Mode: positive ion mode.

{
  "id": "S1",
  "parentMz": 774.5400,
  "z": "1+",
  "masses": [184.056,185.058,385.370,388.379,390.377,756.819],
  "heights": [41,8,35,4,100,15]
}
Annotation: Composition C45H77NO7P+; not identified further. This scan alone may not settle the call. Retention 3297 s.

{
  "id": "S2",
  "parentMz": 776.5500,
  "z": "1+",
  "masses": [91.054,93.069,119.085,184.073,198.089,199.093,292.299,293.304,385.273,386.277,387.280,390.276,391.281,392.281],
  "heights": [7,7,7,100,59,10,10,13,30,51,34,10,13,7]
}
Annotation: Low-mass fragments fit 119.085 C9H11+, 93.069 C7H9+, 91.054 C7H7+. Retention 3311 s.

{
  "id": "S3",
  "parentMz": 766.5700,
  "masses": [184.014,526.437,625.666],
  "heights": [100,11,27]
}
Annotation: Ion formula probably C44H81NO7P+. Retention 3399 s.

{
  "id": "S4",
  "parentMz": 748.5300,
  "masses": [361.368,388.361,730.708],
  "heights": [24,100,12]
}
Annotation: Composition C43H75NO7P+; not identified further. This scan alone may not settle the call. Retention 3191 s.

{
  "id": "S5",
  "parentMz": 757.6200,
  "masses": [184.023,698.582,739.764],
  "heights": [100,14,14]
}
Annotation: Ion formula probably C43H86N2O6P+. Retention 3325 s.

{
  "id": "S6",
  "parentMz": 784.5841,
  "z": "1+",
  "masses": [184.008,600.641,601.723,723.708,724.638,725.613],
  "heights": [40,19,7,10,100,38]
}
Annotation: Ion formula probably C44H83NO8P+. Much of the strong signal is not assigned to this ion. Retention 3333 s.

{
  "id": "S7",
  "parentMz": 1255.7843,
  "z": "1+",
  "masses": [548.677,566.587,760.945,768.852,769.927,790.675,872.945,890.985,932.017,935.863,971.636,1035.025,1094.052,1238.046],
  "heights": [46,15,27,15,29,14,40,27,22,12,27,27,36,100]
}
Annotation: Ion formula probably C62H115N2O23+. This ion alone may not settle the call. Much of the strong signal is not assigned to this ion. Retention 3124 s.

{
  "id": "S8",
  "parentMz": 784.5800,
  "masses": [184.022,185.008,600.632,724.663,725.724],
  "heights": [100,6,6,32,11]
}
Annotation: Ion formula probably C44H83NO8P+. This scan alone may not settle the call. Retention 3397 s.

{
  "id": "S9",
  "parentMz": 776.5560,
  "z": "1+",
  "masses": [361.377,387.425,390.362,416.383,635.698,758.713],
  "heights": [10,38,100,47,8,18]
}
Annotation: Composition C45H79NO7P+; not identified further. This scan alone may not settle the call. Retention 3378 s.

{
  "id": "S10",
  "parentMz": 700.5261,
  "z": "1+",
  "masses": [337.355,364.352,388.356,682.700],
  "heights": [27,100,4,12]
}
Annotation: Composition C39H75NO7P+; not identified further. This scan alone may not settle the call. Much of the strong signal is not assigned to this ion. Retention 3340 s.

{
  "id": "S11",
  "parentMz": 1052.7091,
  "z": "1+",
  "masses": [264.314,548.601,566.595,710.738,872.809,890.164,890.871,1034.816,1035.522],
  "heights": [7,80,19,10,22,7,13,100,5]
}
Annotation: Ion formula probably C54H102NO18+. This scan alone may not settle the call. Much of the strong signal is not assigned to this ion. Retention 3202 s.

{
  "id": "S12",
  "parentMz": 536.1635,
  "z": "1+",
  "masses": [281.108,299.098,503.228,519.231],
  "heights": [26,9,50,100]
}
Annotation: Reads as siloxane background ion. This scan alone may not settle the call. (p = 0.93). Retention 3314 s.

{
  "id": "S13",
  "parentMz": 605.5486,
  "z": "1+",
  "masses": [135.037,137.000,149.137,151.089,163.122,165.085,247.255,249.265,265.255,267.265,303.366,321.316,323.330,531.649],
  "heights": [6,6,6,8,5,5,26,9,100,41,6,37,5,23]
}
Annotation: Ion formula probably C39H73O4+. Retention 3165 s.

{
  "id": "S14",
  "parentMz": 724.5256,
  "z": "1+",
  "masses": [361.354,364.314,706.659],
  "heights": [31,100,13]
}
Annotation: Ion formula probably C41H75NO7P+. This scan alone may not settle the call. Retention 3314 s.

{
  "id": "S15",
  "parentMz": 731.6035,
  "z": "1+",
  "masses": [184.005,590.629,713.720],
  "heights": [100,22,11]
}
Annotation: Composition C41H84N2O6P+; not identified further. This scan alone may not settle the call. Much of the strong signal is not assigned to this ion. Retention 3336 s.

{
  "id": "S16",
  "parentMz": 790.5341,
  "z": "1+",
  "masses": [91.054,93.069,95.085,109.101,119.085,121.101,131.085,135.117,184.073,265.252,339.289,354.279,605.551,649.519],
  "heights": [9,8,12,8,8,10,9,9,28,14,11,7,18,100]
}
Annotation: Ion formula probably C45H77NO8P+. This scan alone may not settle the call. (p = 0.62). Retention 3204 s.
Fragment ions: 91.054 C7H7+; 93.069 C7H9+; 95.085 C7H11+; 109.101 C8H13+; 119.085 C9H11+; 121.101 C9H13+; 131.085 C10H11+; 135.117 C10H15+; 184.073 C5H15NO4P+; 265.252 C18H33O+; 339.289 C21H39O3+; 354.279 C24H36NO+; 605.551 C39H73O4+; 649.519 C43H69O4+

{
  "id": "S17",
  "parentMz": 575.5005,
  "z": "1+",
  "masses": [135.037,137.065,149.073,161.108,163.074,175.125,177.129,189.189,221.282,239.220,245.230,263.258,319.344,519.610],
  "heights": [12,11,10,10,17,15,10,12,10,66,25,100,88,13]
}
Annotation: Composition C37H67O4+; not identified further. This scan alone may not settle the call. Much of the strong signal is not assigned to this ion. Retention 3223 s.

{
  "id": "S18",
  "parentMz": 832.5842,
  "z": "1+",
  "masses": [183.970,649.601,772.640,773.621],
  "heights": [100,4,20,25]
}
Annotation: Ion formula probably C48H83NO8P+. This scan alone may not settle the call. Much of the strong signal is not assigned to this ion. Retention 3186 s.

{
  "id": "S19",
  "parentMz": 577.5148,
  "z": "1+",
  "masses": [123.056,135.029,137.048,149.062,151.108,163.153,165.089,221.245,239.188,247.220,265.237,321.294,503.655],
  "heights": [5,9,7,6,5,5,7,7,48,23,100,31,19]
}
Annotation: Composition C37H69O4+; not identified further. This scan alone may not settle the call. Much of the strong signal is not assigned to this ion. Retention 3362 s.

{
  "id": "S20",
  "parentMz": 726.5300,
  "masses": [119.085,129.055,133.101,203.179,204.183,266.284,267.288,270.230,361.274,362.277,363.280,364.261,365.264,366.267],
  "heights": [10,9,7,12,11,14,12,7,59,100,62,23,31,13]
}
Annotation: Ion formula probably C41H75NO7P+. What was isolated is the M+2 isotope of that ion. (p = 0.52). Retention 3318 s.

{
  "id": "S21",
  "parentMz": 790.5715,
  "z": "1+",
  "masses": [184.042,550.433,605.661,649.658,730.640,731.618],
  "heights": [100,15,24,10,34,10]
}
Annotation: Ion formula probably C46H81NO7P+. Much of the strong signal is not assigned to this ion. Retention 3267 s.

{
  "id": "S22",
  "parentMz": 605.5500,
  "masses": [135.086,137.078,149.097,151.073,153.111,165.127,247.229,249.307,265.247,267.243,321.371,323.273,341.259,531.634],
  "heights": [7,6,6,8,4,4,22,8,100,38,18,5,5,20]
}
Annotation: Ion formula probably C39H73O4+. Much of the strong signal is not assigned to this ion. Retention 3239 s.

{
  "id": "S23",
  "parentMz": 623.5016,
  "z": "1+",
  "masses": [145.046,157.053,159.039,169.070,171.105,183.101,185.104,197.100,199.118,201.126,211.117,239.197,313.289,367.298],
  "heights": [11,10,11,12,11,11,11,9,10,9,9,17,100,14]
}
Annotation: C41H67O4+; most likely C41H68O5 as [M+H-H2O]+. No structure assigned. This scan alone may not settle the call. (p = 0.90). Retention 3163 s.
Fragment ions: 183.101 C10H15O3+; 313.289 C23H37+; 367.298 C26H39O+

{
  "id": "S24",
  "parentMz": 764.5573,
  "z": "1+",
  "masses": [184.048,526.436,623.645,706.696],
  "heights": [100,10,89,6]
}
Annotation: C44H79NO7P+; most likely C44H80NO8P as [M+H-H2O]+. No structure assigned. (p = 0.72). Retention 3126 s.
Fragment ions: 526.436 C31H61NO3P+

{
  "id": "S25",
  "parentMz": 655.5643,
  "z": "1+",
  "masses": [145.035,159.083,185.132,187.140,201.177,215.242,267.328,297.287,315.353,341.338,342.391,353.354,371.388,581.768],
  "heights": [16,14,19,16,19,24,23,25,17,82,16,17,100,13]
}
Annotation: Composition C43H75O4+; not identified further. This scan alone may not settle the call. Much of the strong signal is not assigned to this ion. Retention 3119 s.

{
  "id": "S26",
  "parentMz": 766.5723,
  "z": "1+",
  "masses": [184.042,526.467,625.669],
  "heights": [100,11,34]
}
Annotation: Ion formula probably C44H81NO7P+. Much of the strong signal is not assigned to this ion. Retention 3335 s.

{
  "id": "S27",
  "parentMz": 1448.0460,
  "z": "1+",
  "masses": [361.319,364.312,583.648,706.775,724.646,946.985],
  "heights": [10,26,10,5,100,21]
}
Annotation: Ion formula probably C82H149N2O14P2+. This ion alone may not settle the call. Much of the strong signal is not assigned to this ion. Retention 3321 s.

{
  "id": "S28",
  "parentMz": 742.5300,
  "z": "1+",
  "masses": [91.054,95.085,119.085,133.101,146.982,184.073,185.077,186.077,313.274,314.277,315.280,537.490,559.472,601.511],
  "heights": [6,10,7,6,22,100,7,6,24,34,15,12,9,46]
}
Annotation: Precursor loses C2H8NO4P to 601.511. Low-mass fragments fit 133.101 C10H13+, 119.085 C9H11+, 95.085 C7H11+, 91.054 C7H7+. Retention 3205 s.

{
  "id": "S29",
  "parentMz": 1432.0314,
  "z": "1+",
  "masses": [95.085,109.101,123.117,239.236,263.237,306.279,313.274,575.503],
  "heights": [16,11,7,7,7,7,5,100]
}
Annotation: Low-mass fragments fit 123.117 C9H15+, 109.101 C8H13+, 95.085 C7H11+. Retention 3232 s.

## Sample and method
Organism: Papio anubis
MS platform: LTQ Orbitrap Velos (Thermo Scientific)
Material: fetal cardiac tissue
Project: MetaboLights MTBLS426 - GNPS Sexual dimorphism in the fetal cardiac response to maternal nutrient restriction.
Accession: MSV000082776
